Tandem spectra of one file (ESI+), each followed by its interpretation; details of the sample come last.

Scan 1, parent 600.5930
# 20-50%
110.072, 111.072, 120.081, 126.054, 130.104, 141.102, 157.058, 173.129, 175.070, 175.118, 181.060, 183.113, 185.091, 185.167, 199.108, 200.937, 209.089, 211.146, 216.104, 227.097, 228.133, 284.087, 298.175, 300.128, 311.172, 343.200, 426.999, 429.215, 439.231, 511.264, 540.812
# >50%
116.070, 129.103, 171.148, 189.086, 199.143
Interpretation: Small ions: 116.070 C5H10NO2+. No formula scored well. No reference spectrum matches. Retention time: 3.7 min.

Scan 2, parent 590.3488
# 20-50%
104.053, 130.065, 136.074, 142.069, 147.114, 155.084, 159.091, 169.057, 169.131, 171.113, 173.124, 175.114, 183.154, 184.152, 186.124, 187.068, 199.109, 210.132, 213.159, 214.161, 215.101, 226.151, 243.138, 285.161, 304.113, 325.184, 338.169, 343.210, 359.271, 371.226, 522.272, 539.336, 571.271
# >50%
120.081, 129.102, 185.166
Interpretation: Small ions: 130.065 C9H8N+. No formula scored well. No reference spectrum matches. Retention time: 4.2 min.

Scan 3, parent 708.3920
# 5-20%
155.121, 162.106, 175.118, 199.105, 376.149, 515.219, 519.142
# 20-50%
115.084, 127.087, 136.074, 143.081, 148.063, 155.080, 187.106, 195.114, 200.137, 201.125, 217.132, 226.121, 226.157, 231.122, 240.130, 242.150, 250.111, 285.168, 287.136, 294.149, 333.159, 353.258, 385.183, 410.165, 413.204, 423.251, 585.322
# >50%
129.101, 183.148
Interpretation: Small ions: 127.087 C6H11N2O+. No formula scored well. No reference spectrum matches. Retention time: 4.4 min.

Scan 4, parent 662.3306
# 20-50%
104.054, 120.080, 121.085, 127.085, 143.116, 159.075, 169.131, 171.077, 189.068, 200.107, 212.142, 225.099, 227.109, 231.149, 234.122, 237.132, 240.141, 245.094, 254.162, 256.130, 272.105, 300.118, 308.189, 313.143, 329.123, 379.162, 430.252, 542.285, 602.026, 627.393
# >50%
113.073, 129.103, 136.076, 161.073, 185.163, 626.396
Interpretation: Small ions: 136.076 C8H10NO+, 121.085 C5H13O3+. No formula scored well. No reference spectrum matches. Retention time: 4.5 min.

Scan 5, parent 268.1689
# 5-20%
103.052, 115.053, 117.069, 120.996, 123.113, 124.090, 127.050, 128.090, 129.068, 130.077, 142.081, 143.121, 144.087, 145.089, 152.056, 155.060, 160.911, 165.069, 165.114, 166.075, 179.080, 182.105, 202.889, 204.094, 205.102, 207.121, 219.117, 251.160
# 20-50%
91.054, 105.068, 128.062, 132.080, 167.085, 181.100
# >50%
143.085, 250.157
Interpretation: Ion C18H22NO+, likely [M+H]+ of C18H21NO; structure open. This scan alone may not settle the call. Confidence 0.90. Retention time: 4.6 min.
Peak assignments: 91.054 C7H7+ | 115.053 C9H7+ | 117.069 C9H9+ | 132.080 C9H10N+ | 143.085 C11H11+ | 165.069 C13H9+ | 167.085 C13H11+ | 181.100 C14H13+ loss of C4H9NO | 205.102 C16H13+ loss of C2H9NO | 219.117 C17H15+ loss of CH7NO | 250.157 C18H20N+ loss of H2O
Possible structures for C18H21NO [M+H]+ (probability): Azacyclonol, OC(c1ccccc1)(c1ccccc1)C1CCNCC1 0.41 | Pipradrol, OC(c1ccccc1)(c1ccccc1)C1CCCCN1 0.17 | something else 0.42

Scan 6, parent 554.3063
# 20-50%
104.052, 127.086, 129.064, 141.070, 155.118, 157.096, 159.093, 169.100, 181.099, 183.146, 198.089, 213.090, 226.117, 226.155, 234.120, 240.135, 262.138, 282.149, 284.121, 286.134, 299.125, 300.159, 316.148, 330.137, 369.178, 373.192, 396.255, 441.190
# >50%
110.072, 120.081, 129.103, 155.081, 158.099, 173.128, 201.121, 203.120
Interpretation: Small ions: 169.100 C13H13+, 141.070 C11H9+. No formula scored well. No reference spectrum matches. Retention time: 4.8 min.

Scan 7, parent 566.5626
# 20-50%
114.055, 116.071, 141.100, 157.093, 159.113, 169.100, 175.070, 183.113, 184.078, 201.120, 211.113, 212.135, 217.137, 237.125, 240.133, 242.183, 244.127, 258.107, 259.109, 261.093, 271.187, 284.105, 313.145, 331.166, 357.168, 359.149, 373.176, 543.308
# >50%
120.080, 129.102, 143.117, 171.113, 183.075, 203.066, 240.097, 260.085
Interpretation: Small ions: 116.071 C5H10NO2+, 114.055 C5H8NO2+. No formula scored well. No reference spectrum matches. Retention time: 5.0 min.

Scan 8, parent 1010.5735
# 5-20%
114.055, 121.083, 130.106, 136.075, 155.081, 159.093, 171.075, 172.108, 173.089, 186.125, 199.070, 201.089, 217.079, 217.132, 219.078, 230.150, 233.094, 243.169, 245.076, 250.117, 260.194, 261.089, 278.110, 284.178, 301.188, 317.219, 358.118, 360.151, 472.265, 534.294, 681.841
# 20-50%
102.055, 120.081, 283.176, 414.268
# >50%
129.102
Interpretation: Small ions: 114.055 C5H8NO2+, 102.055 C4H8NO2+. No formula scored well. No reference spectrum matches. Retention time: 5.1 min.

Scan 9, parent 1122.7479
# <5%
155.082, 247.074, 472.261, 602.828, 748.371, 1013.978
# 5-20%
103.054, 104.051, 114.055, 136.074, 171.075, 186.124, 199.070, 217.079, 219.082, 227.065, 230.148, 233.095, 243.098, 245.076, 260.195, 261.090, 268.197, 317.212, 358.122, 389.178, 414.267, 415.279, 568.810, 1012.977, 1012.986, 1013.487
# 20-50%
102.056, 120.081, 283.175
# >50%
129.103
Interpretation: Small ions: 114.055 C5H8NO2+, 103.054 C8H7+, 102.056 C4H8NO2+. No formula scored well. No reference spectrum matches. Retention time: 5.1 min.

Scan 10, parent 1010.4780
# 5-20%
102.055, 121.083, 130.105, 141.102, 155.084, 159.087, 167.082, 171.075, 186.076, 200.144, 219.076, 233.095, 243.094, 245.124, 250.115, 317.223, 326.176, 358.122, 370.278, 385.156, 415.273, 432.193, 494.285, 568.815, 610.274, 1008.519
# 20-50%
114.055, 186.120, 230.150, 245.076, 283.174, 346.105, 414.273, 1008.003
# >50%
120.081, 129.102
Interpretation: Small ions: 114.055 C5H8NO2+, 102.055 C4H8NO2+. No formula scored well. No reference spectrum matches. Retention time: 5.1 min.

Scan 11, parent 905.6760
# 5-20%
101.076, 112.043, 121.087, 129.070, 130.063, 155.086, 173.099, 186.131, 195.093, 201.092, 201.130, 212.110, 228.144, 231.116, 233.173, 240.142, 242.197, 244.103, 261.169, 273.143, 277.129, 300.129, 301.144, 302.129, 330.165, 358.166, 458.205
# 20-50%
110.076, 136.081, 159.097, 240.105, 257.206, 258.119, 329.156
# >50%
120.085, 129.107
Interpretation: Small ions: 155.086 C12H11+, 129.070 C10H9+. No formula scored well. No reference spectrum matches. Retention time: 5.3 min.

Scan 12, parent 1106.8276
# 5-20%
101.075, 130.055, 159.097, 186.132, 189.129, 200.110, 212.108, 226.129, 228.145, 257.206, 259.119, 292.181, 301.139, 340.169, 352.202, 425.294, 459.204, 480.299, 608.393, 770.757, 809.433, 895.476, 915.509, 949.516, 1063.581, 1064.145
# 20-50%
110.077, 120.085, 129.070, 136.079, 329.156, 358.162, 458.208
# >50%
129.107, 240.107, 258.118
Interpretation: Small ions: 129.070 C10H9+. No formula scored well. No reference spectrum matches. Retention time: 5.3 min.

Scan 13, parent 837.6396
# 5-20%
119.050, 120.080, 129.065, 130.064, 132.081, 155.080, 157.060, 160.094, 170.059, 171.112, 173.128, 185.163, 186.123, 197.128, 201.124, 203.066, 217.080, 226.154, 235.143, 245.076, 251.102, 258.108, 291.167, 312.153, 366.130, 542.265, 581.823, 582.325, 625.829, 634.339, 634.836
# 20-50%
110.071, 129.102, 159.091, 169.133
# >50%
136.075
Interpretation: Small ions: 132.081 C9H10N+. No formula scored well. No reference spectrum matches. Retention time: 5.4 min.

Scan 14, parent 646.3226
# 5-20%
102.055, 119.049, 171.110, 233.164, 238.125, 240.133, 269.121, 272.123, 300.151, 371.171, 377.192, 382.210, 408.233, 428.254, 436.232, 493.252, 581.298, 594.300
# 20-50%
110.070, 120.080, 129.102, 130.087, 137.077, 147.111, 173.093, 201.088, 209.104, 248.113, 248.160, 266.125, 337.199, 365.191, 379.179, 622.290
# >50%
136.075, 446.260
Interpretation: Small ions: 147.111 C6H15N2O2+, 130.087 C6H12NO2+, 102.055 C4H8NO2+. No formula scored well. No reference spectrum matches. Retention time: 5.5 min.

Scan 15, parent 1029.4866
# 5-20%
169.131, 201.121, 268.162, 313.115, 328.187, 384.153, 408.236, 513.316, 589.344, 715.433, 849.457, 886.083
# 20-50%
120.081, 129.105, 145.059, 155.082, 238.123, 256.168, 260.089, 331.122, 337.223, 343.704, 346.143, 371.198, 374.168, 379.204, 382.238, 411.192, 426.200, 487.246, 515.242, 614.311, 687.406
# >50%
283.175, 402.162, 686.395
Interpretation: Small ions: 145.059 C5H9N2O3+. No formula scored well. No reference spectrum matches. Retention time: 5.5 min.

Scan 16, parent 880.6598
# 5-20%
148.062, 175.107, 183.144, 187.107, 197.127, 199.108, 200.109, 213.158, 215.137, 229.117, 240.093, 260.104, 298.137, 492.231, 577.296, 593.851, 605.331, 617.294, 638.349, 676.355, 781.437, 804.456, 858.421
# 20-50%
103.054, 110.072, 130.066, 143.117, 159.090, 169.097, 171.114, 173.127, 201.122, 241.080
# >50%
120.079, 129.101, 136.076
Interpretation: Small ions: 136.076 C8H10NO+, 130.066 C9H8N+, 103.054 C8H7+. No formula scored well. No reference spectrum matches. Retention time: 5.6 min.

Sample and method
Sample origin: Homo sapiens
MS platform: maXis
Preparation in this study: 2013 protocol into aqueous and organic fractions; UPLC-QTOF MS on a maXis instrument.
Method: aqueous extract, maXis
Material: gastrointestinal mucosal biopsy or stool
Data set: Human dataset
Tags: Human, Gastrointestinal tract
